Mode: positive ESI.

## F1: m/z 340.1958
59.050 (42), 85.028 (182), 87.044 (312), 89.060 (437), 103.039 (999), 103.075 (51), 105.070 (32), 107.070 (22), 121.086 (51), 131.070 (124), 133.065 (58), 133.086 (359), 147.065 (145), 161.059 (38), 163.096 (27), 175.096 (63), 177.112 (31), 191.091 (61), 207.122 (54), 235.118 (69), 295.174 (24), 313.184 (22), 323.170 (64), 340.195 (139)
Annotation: [M+NH4]+ of C14H26O8; best candidate, uncertain: 1,4,7,10,13,16,19-heptaoxacyclohenicosan-2-one, O=C1COCCOCCOCCOCCOCCOCCO1. (p = 0.64). Retention time: 2.5 min.
Peak formulas, by exact mass: m/z 59.050 C3H7O+ | m/z 85.028 C4H5O2+ | m/z 87.044 C4H7O2+ | m/z 89.060 C4H9O2+ | m/z 103.039 C4H7O3+ | m/z 103.075 C5H11O2+ | m/z 131.070 C6H11O3+ | m/z 133.065 C9H9O+ | m/z 147.065 C6H11O4+ (loss of C8H19NO4) | m/z 175.096 C8H15O4+ (loss of C6H15NO4) | m/z 191.091 C8H15O5+ (loss of C6H15NO3) | m/z 207.122 C9H19O5+ (loss of C5H11NO3) | m/z 235.118 C10H19O6+ (loss of C4H11NO2) | m/z 323.170 C14H27O8+ (loss of NH3) | m/z 340.195 precursor
Possible structures for C14H26O8 [M+NH4]+ (probability): 1,4,7,10,13,16,19-heptaoxacyclohenicosan-2-one, O=C1COCCOCCOCCOCCOCCOCCO1: 0.64 | something else: 0.36

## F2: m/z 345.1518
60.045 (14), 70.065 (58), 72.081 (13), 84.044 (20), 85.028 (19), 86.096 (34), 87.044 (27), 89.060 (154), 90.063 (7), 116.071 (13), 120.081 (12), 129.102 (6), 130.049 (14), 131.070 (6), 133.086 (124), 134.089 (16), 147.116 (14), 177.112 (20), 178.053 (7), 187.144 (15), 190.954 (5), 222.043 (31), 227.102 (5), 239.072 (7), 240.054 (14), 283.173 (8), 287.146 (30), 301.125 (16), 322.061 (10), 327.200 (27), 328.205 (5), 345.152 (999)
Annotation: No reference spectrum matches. No confident formula. Low-mass fragments fit 147.116 C11H15+, 130.049 C5H8NO3+, 120.081 C8H10N+, 116.071 C5H10NO2+, 89.060 C4H9O2+, 87.044 C4H7O2+, 86.096 C5H12N+, 85.028 C4H5O2+, 84.044 C4H6NO+, 72.081 C4H10N+, 70.065 C4H8N+, 60.045 C2H6NO+. Retention time: 2.5 min.

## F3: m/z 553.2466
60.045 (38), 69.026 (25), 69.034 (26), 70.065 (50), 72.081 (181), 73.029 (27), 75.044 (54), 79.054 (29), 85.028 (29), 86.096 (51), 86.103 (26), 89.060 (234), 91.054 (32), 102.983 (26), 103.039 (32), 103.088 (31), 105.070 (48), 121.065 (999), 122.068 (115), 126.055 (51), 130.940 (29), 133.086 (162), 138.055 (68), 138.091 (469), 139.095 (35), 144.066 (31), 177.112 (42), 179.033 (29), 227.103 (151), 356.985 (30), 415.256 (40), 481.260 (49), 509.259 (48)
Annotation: Likely formula C25H36N4O10 ([M+H]+, ion C25H37N4O10+). A better scan would help confirm this. (p = 0.71). Retention time: 2.5 min.
Peak formulas, by exact mass: m/z 70.065 C4H8N+ | m/z 72.081 C4H10N+ | m/z 75.044 C3H7O2+ | m/z 86.096 C5H12N+ | m/z 89.060 C4H9O2+ | m/z 105.070 C8H9+ | m/z 121.065 C8H9O+ | m/z 126.055 C6H8NO2+ | m/z 138.055 C7H8NO2+ | m/z 138.091 C8H12NO+ | m/z 177.112 C8H17O4+ | m/z 227.103 C10H15N2O4+ | m/z 509.259 C24H37N4O8+ (loss of CO2)
Possible structures for C25H36N4O10 [M+H]+ (probability): CCC(C)C(NC(=O)C(CCC(=O)O)NC(=O)C(CCC(=O)O)NC(=O)C(N)Cc1ccc(O)cc1)C(=O)O: 0.11 | CC(C)CC(NC(=O)C(CCC(=O)O)NC(=O)C(CCC(=O)O)NC(=O)C(N)Cc1ccc(O)cc1)C(=O)O (in silico): 0.03 | something else: 0.86

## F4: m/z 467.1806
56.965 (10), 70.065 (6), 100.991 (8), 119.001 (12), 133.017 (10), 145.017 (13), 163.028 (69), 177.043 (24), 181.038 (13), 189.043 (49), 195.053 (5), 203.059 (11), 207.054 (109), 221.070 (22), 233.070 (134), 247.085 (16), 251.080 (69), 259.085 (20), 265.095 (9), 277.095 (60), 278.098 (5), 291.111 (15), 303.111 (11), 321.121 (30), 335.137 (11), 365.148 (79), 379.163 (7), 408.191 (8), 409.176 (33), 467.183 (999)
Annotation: Best ion formula, uncertain: C25H27N2O7+. Another ion of the same compound would help confirm this. Retention time: 2.6 min.

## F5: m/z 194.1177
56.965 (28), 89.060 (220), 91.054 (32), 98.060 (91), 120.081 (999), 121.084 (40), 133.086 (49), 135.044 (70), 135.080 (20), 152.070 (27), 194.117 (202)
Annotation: Likely Ethyl L-phenylalanate, CCOC(=O)C(N)Cc1ccccc1 (C11H15NO2, [M+H]+). Likely class: Carboxylic acids and derivatives. (p = 0.77). Retention time: 2.6 min.
Peak formulas, by exact mass: m/z 98.060 C5H8NO+ (loss of C6H8O) | m/z 120.081 C8H10N+ phenylalanine immonium | m/z 135.044 C8H7O2+ (loss of C3H9N) | m/z 194.117 precursor
Possible structures for C11H15NO2 [M+H]+ (probability): Ethyl L-phenylalanate, CCOC(=O)C(N)Cc1ccccc1: 0.77 | something else: 0.23

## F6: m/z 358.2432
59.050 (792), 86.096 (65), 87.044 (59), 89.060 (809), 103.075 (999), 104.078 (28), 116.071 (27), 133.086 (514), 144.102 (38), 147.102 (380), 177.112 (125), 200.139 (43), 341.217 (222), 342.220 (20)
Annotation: Likely COCCOCCOCCOCCOCCOCCOCCO (C15H32O8, [M+NH4]+). Likely class: Organooxygen compounds. (p = 0.74). Retention time: 2.6 min.
Peak formulas, by exact mass: m/z 59.050 C3H7O+ | m/z 87.044 C4H7O2+ | m/z 89.060 C4H9O2+ | m/z 103.075 C5H11O2+ | m/z 147.102 C7H15O3+ | m/z 177.112 C8H17O4+ (loss of C7H19NO4) | m/z 341.217 C15H33O8+ (loss of NH3)
Possible structures for C15H32O8 [M+NH4]+ (probability): COCCOCCOCCOCCOCCOCCOCCO: 0.74 | something else: 0.26

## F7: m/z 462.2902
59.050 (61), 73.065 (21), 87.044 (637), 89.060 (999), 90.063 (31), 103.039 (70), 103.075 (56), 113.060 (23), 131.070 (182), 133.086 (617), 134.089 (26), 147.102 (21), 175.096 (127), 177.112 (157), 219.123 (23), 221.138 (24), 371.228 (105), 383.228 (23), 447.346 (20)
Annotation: Tentatively OCCOCCOCCOCCOCCOCCOCCOCCOCCOCO or a related isomer (C19H40O11, [M+NH4]+). (p = 0.51). Retention time: 2.6 min.
Peak formulas, by exact mass: m/z 59.050 C3H7O+ | m/z 87.044 C4H7O2+ | m/z 89.060 C4H9O2+ | m/z 103.039 C4H7O3+ | m/z 103.075 C5H11O2+ | m/z 131.070 C6H11O3+ | m/z 175.096 C8H15O4+ | m/z 177.112 C8H17O4+ | m/z 371.228 C16H35O9+ (loss of C3H9NO2)

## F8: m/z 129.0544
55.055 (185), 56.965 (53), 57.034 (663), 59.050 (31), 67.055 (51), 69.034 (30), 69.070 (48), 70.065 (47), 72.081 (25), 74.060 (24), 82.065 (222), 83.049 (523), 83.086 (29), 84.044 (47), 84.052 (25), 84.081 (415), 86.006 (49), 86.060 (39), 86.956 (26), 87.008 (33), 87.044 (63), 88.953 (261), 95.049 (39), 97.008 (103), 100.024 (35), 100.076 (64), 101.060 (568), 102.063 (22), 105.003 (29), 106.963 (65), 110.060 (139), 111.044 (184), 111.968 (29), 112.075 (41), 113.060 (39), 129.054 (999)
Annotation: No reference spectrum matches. No confident formula. Mass differences fit H2O to 111.044, CO to 101.060, CH2O2 to 83.049, C2H2O3 to 55.055. Low-mass fragments fit 113.060 C6H9O2+, 111.044 C6H7O2+, 101.060 C5H9O2+, 95.049 C6H7O+, 87.044 C4H7O2+, 84.044 C4H6NO+, 83.049 C5H7O+, 69.070 C5H9+, 67.055 C5H7+, 57.034 C3H5O+, 55.055 C4H7+. Retention time: 2.6 min.

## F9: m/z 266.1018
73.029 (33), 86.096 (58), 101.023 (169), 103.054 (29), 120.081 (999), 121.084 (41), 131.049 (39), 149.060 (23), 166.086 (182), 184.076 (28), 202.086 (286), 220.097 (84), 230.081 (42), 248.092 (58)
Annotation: Likely N-succinyl-phenylalanine, O=C(O)CCC(=O)NC(Cc1ccccc1)C(=O)O (C13H15NO5, [M+H]+). Likely class: Carboxylic acids and derivatives. (p = 0.74). Retention time: 2.6 min.
Peak formulas, by exact mass: m/z 86.096 C5H12N+ (loss of C8H4O5) | m/z 101.023 C4H5O3+ (loss of C9H11NO2) | m/z 120.081 C8H10N+ phenylalanine immonium | m/z 166.086 C9H12NO2+ (loss of C4H4O3) | m/z 202.086 C12H12NO2+ (loss of CH2O2 + H2O) | m/z 220.097 C12H14NO3+ (loss of CH2O2) | m/z 230.081 C13H12NO3+ (loss of 2 H2O) | m/z 248.092 C13H14NO4+ (loss of H2O)
Possible structures for C13H15NO5 [M+H]+ (probability): N-succinyl-phenylalanine, O=C(O)CCC(=O)NC(Cc1ccccc1)C(=O)O: 0.74 | something else: 0.26

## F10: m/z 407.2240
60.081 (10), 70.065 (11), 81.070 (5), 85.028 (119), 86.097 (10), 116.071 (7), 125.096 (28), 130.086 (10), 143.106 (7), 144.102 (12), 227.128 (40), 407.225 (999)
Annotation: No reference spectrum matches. No confident formula. Low-mass fragments fit 130.086 C6H12NO2+, 125.096 C8H13O+, 116.071 C5H10NO2+, 86.097 C5H12N+, 85.028 C4H5O2+, 70.065 C4H8N+, 60.081 C3H10N+. Retention time: 2.6 min.

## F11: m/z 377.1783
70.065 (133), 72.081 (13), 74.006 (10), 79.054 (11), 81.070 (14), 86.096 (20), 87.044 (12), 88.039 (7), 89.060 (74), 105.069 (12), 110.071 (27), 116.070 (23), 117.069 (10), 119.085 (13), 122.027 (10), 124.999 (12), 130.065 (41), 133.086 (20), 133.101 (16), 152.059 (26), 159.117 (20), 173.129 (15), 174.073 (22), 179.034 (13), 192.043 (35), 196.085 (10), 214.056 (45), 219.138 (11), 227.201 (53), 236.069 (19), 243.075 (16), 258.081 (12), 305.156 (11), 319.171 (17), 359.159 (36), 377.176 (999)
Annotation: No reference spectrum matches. No confident formula. Low-mass fragments fit 159.117 C12H15+, 130.065 C9H8N+, 119.085 C9H11+, 117.069 C9H9+, 116.070 C5H10NO2+, 105.069 C8H9+, 89.060 C4H9O2+, 87.044 C4H7O2+, 86.096 C5H12N+, 81.070 C6H9+, 79.054 C6H7+, 72.081 C4H10N+, 70.065 C4H8N+. Retention time: 2.6 min.

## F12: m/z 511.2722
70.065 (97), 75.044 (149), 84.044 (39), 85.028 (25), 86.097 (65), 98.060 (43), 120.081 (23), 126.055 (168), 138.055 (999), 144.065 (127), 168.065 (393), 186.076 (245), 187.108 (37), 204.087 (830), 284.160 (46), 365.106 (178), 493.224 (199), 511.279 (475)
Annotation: Ion formula C21H44NaO12+; adduct and structure open. Another ion of the same compound would help confirm this. Some main peaks are unassigned, so the spectrum may be mixed. Retention time: 2.6 min.

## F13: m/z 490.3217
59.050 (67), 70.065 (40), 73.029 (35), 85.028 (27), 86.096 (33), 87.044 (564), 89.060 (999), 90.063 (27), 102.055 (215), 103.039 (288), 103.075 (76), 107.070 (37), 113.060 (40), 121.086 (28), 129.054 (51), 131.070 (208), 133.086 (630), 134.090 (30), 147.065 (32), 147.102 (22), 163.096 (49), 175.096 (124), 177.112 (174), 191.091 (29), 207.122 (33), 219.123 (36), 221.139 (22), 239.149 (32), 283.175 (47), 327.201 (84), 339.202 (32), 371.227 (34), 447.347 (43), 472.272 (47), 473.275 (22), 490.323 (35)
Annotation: Best ion formula, uncertain: C21H48NO11+. Likely class: Organooxygen compounds. (p = 0.85). Retention time: 2.7 min.
Peak formulas, by exact mass: m/z 59.050 C3H7O+ | m/z 87.044 C4H7O2+ | m/z 89.060 C4H9O2+ | m/z 103.039 C4H7O3+ | m/z 103.075 C5H11O2+ | m/z 129.054 C6H9O3+ | m/z 131.070 C6H11O3+ | m/z 163.096 C7H15O4+ | m/z 175.096 C8H15O4+ | m/z 177.112 C8H17O4+ | m/z 283.175 C12H27O7+ | m/z 327.201 C14H31O8+ (loss of C7H17NO3) | m/z 490.323 precursor

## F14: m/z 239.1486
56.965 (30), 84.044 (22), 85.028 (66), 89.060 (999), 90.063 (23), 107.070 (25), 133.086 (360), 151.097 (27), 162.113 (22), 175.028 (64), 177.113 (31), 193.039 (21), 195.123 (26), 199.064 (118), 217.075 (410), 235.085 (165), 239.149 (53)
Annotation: [M+H]+ of C10H22O6; best candidate, uncertain: pentaethylene glycol, OCCOCCOCCOCCOCCO. Likely class: Organooxygen compounds. (p = 0.65). Retention time: 2.7 min.
Peak formulas, by exact mass: m/z 85.028 C4H5O2+ (loss of C6H18O4) | m/z 89.060 C4H9O2+ (loss of C6H14O4) | m/z 239.149 precursor
Possible structures for C10H22O6 [M+H]+ (probability): pentaethylene glycol, OCCOCCOCCOCCOCCO: 0.65 | something else: 0.35

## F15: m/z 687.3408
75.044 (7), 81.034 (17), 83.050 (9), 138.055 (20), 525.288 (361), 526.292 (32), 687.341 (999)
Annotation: Likely formula C28H56O17 ([M+Na]+, ion C28H56NaO17+). (p = 0.77). Retention time: 2.7 min.
Peak formulas, by exact mass: m/z 81.034 C5H5O+ | m/z 525.288 C22H46NaO12+ (loss of C6H10O5) | m/z 687.341 precursor
Possible structures for C28H56O17 [M+Na]+ (probability): OCCOCCOCCOCCOCCOCCOCCOCCOCCOCCOCCOC1OC(CO)C(O)C(O)C1O (in silico): 0.18 | something else: 0.82

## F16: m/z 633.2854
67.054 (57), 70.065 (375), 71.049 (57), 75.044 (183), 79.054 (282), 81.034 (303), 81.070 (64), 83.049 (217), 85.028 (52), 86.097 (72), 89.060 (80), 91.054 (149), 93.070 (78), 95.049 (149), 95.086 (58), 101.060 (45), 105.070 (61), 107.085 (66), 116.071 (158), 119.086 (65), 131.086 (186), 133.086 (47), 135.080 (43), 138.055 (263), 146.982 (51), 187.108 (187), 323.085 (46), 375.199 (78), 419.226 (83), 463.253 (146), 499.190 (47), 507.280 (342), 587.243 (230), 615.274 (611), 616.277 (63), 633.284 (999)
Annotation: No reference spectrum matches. Tentative formulas, best first: C28H45N2O14+ 0.69. Under C28H45N2O14+: fragments: 615.274 C28H43N2O13+, 587.243 C26H39N2O13+, 507.280 C24H43O11+, 499.190 C22H31N2O11+, 463.253 C22H39O10+, 419.226 C20H35O9+, 375.199 C13H31N2O10+, 187.108 C8H15N2O3+, 138.055 C7H8NO2+, 135.080 C9H11O+, 131.086 C10H11+, 119.086 C9H11+, 116.071 C5H10NO2+, 107.085 C8H11+, 105.070 C8H9+, 101.060 C5H9O2+, 95.086 C7H11+, 95.049 C6H7O+, 93.070 C7H9+, 91.054 C7H7+, 89.060 C4H9O2+, 86.097 C5H12N+, 85.028 C4H5O2+, 83.049 C5H7O+, 81.070 C6H9+, 81.034 C5H5O+, 79.054 C6H7+, 75.044 C3H7O2+, 71.049 C4H7O+, 70.065 C4H8N+, 67.054 C5H7+. Mass differences fit H2O to 615.274, C2H6O to 587.243. Retention time: 2.7 min.

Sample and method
Species: Homo sapiens
Mass spectrometer: Q Exactive
Study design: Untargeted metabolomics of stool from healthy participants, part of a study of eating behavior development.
Clinical group: healthy
Material: stool
Method: C18 RP-UHPLC, Q Exactive, positive mode
Extract: ethanol-water (9:1)
Project: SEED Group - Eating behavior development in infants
